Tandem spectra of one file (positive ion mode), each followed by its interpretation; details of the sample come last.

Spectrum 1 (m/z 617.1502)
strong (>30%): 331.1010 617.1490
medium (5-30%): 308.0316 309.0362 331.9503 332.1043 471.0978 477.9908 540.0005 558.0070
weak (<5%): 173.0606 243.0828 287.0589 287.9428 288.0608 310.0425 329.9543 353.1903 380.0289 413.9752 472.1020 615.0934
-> kaempferol-3-O-rutinoside, CC1OC(OCC2OC(Oc3c(-c4ccc(O)cc4)oc4cc(O)cc(O)c4c3=O)C(O)C(O)C2O)C(O)C(O)C1O or a close isomer (C27H30O15, [M+Na]+). Class: Flavonoids. This scan alone may not settle the call. tR 1.4 min.
Ranked candidates for C27H30O15 [M+Na]+: kaempferol-3-O-rutinoside, CC1OC(OCC2OC(Oc3c(-c4ccc(O)cc4)oc4cc(O)cc(O)c4c3=O)C(O)C(O)C2O)C(O)C(O)C1O: 0.35 | Kaempferol-7-O-neohesperidoside, CC1OC(OC2C(Oc3cc(O)c4c(=O)c(O)c(-c5ccc(O)cc5)oc4c3)OC(CO)C(O)C2O)C(O)C(O)C1O: 0.11 | Datiscetin-3-O-rutinoside, CC1OC(OCC2OC(Oc3c(-c4ccccc4O)oc4cc(O)cc(O)c4c3=O)C(O)C(O)C2O)C(O)C(O)C1O: 0.06 | Multiflorin B, CC1OC(Oc2c(-c3ccc(O)cc3)oc3cc(O)cc(O)c3c2=O)C(O)C(O)C1OC1OC(CO)C(O)C(O)C1O: 0.04 | none of these: 0.44
Annotated peaks: m/z 617.1490 C27H30NaO15+ (precursor) | m/z 309.0362 C15H10NaO6+ | m/z 287.0589 C8H15O11+ | m/z 243.0828 C9H16NaO6+

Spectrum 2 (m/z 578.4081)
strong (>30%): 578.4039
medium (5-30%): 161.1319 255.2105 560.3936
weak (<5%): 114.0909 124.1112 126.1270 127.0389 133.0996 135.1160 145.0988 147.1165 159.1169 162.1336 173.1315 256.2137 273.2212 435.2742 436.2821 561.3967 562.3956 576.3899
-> Likely CC1CCC2(NC1)OC1CC3C4CCC5CC(OC6OC(CO)C(O)C(O)C6O)CCC5(C)C4CCC3(C)C1C2C or a close isomer (C33H55NO7, [M+H]+). Class: Steroids and steroid derivatives. tR 2.3 min.
Ranked candidates for C33H55NO7 [M+H]+: CC1CCC2(NC1)OC1CC3C4CCC5CC(OC6OC(CO)C(O)C(O)C6O)CCC5(C)C4CCC3(C)C1C2C: 0.71 | none of these: 0.29
Annotated peaks: m/z 578.4039 C33H56NO7+ (precursor) | m/z 560.3936 C33H54NO6+ loss of H2O | m/z 435.2742 C25H39O6+ loss of C8H17NO | m/z 273.2212 C19H29O+ | m/z 255.2105 C19H27+ | m/z 173.1315 C13H17+ | m/z 161.1319 C12H17+ | m/z 159.1169 C12H15+ | m/z 147.1165 C11H15+ | m/z 135.1160 C10H15+ | m/z 126.1270 C8H16N+ | m/z 124.1112 C8H14N+ | m/z 114.0909 C6H12NO+

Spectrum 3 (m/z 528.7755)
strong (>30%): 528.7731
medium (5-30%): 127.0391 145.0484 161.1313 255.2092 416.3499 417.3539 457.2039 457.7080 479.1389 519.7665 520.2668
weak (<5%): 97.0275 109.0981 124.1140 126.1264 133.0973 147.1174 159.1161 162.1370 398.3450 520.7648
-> By mass alone: 161.1313 C12H17+, 159.1161 C12H15+, 147.1174 C11H15+, 127.0391 C6H7O3+, 126.1264 C8H16N+. tR 2.3 min.

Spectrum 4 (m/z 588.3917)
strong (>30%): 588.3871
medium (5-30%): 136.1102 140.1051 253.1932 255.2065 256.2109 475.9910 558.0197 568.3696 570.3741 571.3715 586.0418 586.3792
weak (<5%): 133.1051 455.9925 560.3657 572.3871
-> Tentative composition C34H54NO7+. tR 2.3 min.

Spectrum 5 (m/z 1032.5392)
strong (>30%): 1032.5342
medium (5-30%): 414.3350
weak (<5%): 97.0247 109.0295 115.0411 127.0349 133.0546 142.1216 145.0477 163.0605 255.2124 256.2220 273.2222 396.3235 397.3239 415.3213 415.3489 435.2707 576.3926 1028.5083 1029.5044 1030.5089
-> The ion is C50H82NO21+. This scan alone may not settle the call. tR 2.3 min.

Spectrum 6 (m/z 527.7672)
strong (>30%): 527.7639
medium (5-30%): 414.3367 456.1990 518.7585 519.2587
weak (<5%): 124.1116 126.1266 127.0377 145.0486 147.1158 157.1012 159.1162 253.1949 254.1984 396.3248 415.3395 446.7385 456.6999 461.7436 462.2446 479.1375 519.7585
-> By mass alone: 159.1162 C12H15+, 157.1012 C12H13+, 147.1158 C11H15+, 126.1266 C8H16N+, 124.1116 C8H14N+. tR 2.6 min.

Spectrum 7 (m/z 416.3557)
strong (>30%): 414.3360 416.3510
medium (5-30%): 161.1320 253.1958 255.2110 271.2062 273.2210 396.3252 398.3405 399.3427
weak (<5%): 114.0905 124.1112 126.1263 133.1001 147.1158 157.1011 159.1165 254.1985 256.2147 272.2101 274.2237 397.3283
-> [M+H]+ of C27H45NO2; best candidate, uncertain: Tomatidine, CC1CCC2(NC1)OC1CC3C4CCC5CC(O)CCC5(C)C4CCC3(C)C1C2C. Class: Steroids and steroid derivatives. tR 2.7 min.
Ranked candidates for C27H45NO2 [M+H]+: Tomatidine, CC1CCC2(NC1)OC1CC3C4CCC5CC(O)CCC5(C)C4CCC3(C)C1C2C: 0.56 | COC1CCC2C(CCC3C2CCC2(C)C3CC3OC4(CCC(C)CN4)C(C)C32)C1: 0.05 | CC1=C(CCC(C)CN)OC2CC3C4CCC5CC(O)CCC5(C)C4CCC3(C)C12: 0.05 | none of these: 0.34
Annotated peaks: m/z 416.3510 C27H46NO2+ (precursor) | m/z 398.3405 C27H44NO+ loss of H2O | m/z 273.2210 C19H29O+ loss of C8H17NO | m/z 271.2062 C19H27O+ loss of C8H19NO | m/z 255.2110 C19H27+ loss of C8H19NO2 | m/z 161.1320 C12H17+ | m/z 159.1165 C12H15+ | m/z 157.1011 C12H13+ | m/z 147.1158 C11H15+ | m/z 133.1001 C10H13+ | m/z 124.1112 C8H14N+ | m/z 114.0905 C6H12NO+

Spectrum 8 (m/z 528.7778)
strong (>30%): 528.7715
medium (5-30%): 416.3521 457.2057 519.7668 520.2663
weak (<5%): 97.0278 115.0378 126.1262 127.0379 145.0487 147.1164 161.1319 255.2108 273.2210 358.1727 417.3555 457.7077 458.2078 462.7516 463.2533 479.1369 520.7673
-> By mass alone: 161.1319 C12H17+, 147.1164 C11H15+. tR 2.7 min.

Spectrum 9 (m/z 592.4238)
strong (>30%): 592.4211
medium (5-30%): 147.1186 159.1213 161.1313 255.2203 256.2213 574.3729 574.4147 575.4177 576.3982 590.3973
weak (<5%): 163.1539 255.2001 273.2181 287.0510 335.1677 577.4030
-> Tentative composition C34H58NO7+. This scan alone may not settle the call. tR 2.9 min.

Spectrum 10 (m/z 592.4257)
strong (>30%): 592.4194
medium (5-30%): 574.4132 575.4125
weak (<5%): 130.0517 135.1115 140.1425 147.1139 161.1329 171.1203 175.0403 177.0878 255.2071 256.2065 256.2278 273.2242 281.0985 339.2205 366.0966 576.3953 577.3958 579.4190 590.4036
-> Tentative composition C34H58NO7+. This scan alone may not settle the call. tR 3.1 min.

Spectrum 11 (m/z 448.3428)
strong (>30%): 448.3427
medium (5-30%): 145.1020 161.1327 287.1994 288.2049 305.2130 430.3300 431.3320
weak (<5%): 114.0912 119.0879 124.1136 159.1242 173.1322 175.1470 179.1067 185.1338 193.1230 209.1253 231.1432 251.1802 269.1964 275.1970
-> Tentative composition C27H46NO4+. This scan alone may not settle the call. tR 3.1 min.
Annotated peaks: m/z 448.3427 C27H46NO4+ (precursor) | m/z 430.3300 C27H44NO3+ loss of H2O | m/z 287.1994 C19H27O2+ loss of C8H19NO2 | m/z 193.1230 C12H17O2+ | m/z 179.1067 C11H15O2+ | m/z 175.1470 C13H19+ | m/z 173.1322 C13H17+ | m/z 161.1327 C12H17+ | m/z 114.0912 C6H12NO+

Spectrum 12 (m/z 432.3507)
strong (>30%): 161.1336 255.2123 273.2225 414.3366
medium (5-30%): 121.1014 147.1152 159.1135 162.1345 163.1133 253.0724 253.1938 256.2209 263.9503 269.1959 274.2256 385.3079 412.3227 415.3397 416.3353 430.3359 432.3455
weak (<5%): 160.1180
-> The ion is C27H46NO3+. This scan alone may not settle the call. tR 3.1 min.

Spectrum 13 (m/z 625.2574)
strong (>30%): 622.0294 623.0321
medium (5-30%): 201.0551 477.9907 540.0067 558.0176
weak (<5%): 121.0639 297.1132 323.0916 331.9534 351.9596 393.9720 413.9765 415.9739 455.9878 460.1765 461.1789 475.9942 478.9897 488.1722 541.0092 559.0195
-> Tentative composition C36H37N2O8+. Much of the strong signal is not assigned to this ion. tR 3.2 min.

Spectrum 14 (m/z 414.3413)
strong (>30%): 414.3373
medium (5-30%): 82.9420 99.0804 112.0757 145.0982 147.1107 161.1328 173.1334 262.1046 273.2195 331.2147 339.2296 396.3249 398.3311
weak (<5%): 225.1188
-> Tentative composition C27H44NO2+. This scan alone may not settle the call. tR 3.6 min.

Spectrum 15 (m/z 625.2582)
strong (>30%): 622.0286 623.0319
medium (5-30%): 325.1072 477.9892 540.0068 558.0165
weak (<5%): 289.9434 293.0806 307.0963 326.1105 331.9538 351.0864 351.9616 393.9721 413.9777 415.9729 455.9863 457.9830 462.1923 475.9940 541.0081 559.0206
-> Tentative composition C36H37N2O8+. Much of the strong signal is not assigned to this ion. tR 3.8 min.

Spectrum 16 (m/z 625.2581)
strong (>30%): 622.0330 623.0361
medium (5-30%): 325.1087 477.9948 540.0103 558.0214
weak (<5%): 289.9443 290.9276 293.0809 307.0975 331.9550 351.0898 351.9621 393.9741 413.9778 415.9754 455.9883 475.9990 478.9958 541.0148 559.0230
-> Tentative composition C36H37N2O8+. Much of the strong signal is not assigned to this ion. tR 3.8 min.

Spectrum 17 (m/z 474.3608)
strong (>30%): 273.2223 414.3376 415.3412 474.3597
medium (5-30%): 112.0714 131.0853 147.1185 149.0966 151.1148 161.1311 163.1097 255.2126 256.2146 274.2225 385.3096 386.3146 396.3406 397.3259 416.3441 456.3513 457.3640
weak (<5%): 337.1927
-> The ion is C29H48NO4+. Class: Steroids and steroid derivatives. This scan alone may not settle the call. tR 4.4 min.
Annotated peaks: m/z 474.3597 C29H48NO4+ (precursor) | m/z 414.3376 C27H44NO2+ loss of C2H4O2 | m/z 385.3096 C26H41O2+ loss of C3H7NO2 | m/z 273.2223 C19H29O+ | m/z 161.1311 C12H17+ | m/z 149.0966 C10H13O+ | m/z 131.0853 C10H11+

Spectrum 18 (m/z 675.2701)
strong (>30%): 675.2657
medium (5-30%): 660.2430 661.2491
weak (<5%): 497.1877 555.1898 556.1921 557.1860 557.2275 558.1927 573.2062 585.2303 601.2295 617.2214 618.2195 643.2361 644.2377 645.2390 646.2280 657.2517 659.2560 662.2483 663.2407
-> Neutral losses: H2O to 657.2517, CH4O to 643.2361. tR 5.1 min.

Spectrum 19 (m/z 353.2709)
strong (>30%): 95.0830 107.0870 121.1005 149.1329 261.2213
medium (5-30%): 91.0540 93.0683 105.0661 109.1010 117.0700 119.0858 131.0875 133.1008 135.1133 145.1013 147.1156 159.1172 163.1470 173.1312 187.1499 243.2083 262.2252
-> Probably MG 18:3, C21H36O4, as [M+H]+. tR 5.6 min.
Annotated peaks: m/z 261.2213 C18H29O+ loss of C3H8O3 | m/z 173.1312 C13H17+ loss of C8H20O4 | m/z 163.1470 C12H19+ loss of C9H18O4 | m/z 159.1172 C12H15+ loss of C9H22O4 | m/z 149.1329 C11H17+ | m/z 147.1156 C11H15+ | m/z 145.1013 C11H13+ | m/z 133.1008 C10H13+ | m/z 121.1005 C9H13+ | m/z 119.0858 C9H11+ | m/z 117.0700 C9H9+ | m/z 109.1010 C8H13+ | m/z 91.0540 C7H7+

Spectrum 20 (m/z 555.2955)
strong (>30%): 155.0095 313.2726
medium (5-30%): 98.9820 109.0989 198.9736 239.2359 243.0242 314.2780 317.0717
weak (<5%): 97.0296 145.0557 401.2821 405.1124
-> Probably LPI 16:0, C25H49O12P, as [M+H-H2O]+. tR 6.4 min.
Annotated peaks: m/z 401.2821 C22H42O4P+ loss of C3H6O7 | m/z 313.2726 C19H37O3+ | m/z 243.0242 C6H12O8P+ | m/z 239.2359 C16H31O+ | m/z 155.0095 C3H8O5P+

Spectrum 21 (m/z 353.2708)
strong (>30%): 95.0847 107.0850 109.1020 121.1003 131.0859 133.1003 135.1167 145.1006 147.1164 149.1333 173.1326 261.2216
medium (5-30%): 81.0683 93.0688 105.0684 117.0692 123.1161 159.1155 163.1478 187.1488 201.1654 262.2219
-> Probably MG 18:3, C21H36O4, as [M+H]+. tR 6.5 min.
Annotated peaks: m/z 261.2216 C18H29O+ loss of C3H8O3 | m/z 187.1488 C14H19+ loss of C7H18O4 | m/z 173.1326 C13H17+ loss of C8H20O4 | m/z 163.1478 C12H19+ loss of C9H18O4 | m/z 159.1155 C12H15+ loss of C9H22O4 | m/z 147.1164 C11H15+ | m/z 145.1006 C11H13+ | m/z 135.1167 C10H15+ | m/z 133.1003 C10H13+ | m/z 131.0859 C10H11+ | m/z 123.1161 C9H15+ | m/z 121.1003 C9H13+ | m/z 117.0692 C9H9+ | m/z 107.0850 C8H11+ | m/z 95.0847 C7H11+ | m/z 93.0688 C7H9+

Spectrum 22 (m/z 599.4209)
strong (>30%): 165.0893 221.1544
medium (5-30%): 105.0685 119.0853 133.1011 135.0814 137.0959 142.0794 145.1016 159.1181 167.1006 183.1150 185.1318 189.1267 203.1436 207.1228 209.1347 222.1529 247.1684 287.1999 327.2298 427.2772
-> By mass alone: 145.1016 C11H13+, 137.0959 C9H13O+, 133.1011 C10H13+, 119.0853 C9H11+. tR 8.1 min.

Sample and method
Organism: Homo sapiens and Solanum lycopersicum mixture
MS platform: maXis
Preparation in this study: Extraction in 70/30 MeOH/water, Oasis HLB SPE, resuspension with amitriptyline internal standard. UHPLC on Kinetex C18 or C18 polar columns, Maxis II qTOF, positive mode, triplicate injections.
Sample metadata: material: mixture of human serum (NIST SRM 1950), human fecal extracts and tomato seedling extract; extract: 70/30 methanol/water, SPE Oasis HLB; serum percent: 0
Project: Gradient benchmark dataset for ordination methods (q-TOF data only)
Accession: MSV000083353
